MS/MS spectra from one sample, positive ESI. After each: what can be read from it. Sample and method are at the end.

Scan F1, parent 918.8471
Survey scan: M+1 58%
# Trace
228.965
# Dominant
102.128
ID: Best ion formula, uncertain: C58H112NO6+. Confidence 0.83. RT 11.7 min. Collision energy 23.

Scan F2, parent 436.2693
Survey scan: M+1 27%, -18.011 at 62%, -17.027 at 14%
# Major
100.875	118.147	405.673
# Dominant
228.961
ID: Best ion formula, uncertain: C24H38NO6+. A better scan would help confirm this. Much of the strong signal is not assigned to this ion. RT 11.7 min. Collision energy 23.

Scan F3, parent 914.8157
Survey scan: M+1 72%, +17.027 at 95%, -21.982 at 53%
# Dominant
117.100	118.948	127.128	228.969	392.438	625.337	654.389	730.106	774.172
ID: Best ion formula, uncertain: C58H108NO6+. RT 11.7 min. Collision energy 23.

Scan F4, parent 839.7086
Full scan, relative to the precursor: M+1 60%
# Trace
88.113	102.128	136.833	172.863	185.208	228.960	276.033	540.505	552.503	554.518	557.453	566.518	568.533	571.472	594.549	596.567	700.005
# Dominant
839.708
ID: Best ion formula, uncertain: C52H96NaO6+. RT 11.7 min. Collision energy 23.

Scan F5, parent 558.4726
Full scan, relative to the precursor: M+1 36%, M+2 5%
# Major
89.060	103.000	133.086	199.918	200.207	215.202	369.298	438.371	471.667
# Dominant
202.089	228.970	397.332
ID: Best ion formula, uncertain: C32H64NO6+. RT 11.7 min. Collision energy 23.

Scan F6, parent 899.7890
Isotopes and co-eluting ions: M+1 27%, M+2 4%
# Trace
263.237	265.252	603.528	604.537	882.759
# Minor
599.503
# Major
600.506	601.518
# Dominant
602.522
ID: Composition C57H104NO6+; not identified further. The selected precursor is its M+1 isotope peak. RT 11.7 min. Collision energy 23.

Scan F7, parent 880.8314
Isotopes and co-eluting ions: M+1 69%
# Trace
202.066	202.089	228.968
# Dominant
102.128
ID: Best ion formula, uncertain: C55H110NO6+. A better scan would help confirm this. Confidence 0.89. RT 11.7 min. Collision energy 23.

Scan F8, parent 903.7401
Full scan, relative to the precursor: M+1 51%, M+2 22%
# Trace
202.078 [C16H10+•]	599.503	601.518	603.532 [C37H72NaO4+]	604.538	621.484 [C39H66NaO4+]	623.499
# Dominant
903.738 [precursor]
ID: Best ion formula, uncertain: C57H100NaO6+. Class: Glycerolipids. Confidence 0.84. RT 11.7 min. Collision energy 23.

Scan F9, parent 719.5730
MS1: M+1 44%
# Trace
202.077
# Minor
351.229 [C22H32NaO2+]
# Dominant
719.571 [precursor]
ID: Probably CE 22:6, C49H76O2, as [M+Na]+. Another ion of the same compound would help confirm this. Confidence 0.71. RT 11.7 min. Collision energy 23.

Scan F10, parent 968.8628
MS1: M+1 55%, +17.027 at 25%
# Minor
109.001	183.209	279.174 [C20H23O+]	291.990	352.039	960.848
# Major
228.965
# Dominant
102.128
ID: Best ion formula, uncertain: C62H114NO6+. Confidence 0.83. RT 11.7 min. Collision energy 23.

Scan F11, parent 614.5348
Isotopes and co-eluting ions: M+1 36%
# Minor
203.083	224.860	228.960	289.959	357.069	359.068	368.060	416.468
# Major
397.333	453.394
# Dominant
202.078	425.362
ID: Composition C36H72NO6+; not identified further. RT 11.7 min. Collision energy 23.

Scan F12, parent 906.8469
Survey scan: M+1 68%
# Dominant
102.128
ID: Best ion formula, uncertain: C57H112NO6+. Confidence 0.82. RT 11.8 min. Collision energy 23.

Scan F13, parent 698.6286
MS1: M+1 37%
# Minor
90.050	110.906	228.966	239.096	445.510
# Major
295.103	369.125	390.908	397.332 [C24H45O4+]	425.366	481.426 [C30H57O4+]
# Dominant
102.128	509.457 [C32H61O4+]	537.488 [C34H65O4+]
ID: Composition C42H84NO6+; not identified further. A better scan would help confirm this. Confidence 0.98. RT 11.8 min. Collision energy 23.

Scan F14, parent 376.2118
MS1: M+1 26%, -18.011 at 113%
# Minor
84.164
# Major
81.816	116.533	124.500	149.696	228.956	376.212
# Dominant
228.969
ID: Best ion formula, uncertain: C21H30NO5+. A better scan would help confirm this. Much of the strong signal is not assigned to this ion. RT 11.8 min. Collision energy 23.

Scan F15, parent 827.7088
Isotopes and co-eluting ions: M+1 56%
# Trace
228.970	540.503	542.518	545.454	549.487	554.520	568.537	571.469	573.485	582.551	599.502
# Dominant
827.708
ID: Best ion formula, uncertain: C51H96NaO6+. A better scan would help confirm this. RT 11.8 min. Collision energy 23.

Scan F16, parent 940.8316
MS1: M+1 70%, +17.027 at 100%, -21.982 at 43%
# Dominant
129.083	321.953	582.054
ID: Best ion formula, uncertain: C60H110NO6+. RT 11.8 min. Collision energy 23.

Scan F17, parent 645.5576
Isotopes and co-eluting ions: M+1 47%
# Trace
228.972	369.351 [C27H45+]
# Minor
277.214 [C16H30NaO2+]
# Dominant
645.556 [precursor]
ID: A weak lead: CE 16:1, C43H74O2, [M+Na]+. Another ion of the same compound would help confirm this. Confidence 0.69. RT 11.8 min. Collision energy 23.

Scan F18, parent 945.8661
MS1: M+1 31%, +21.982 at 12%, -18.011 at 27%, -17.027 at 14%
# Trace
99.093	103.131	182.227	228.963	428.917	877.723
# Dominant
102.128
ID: Best ion formula, uncertain: C60H114NO6+. The selected precursor is its M+1 isotope peak. Confidence 0.84. RT 11.8 min. Collision energy 23.

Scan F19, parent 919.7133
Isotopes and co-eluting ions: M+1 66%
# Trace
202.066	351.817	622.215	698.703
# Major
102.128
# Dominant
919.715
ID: Best ion formula, uncertain: C57H100KO6+. Another ion of the same compound would help confirm this. RT 11.8 min. Collision energy 23.

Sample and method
Organism: Homo sapiens
MS platform: Thermo Orbitrap Exploris 240
Treatment: mock infection
Material: cultured fibroblast cells
Strain: HFF-hTERT fibroblasts
Time: 48 hours post infection
This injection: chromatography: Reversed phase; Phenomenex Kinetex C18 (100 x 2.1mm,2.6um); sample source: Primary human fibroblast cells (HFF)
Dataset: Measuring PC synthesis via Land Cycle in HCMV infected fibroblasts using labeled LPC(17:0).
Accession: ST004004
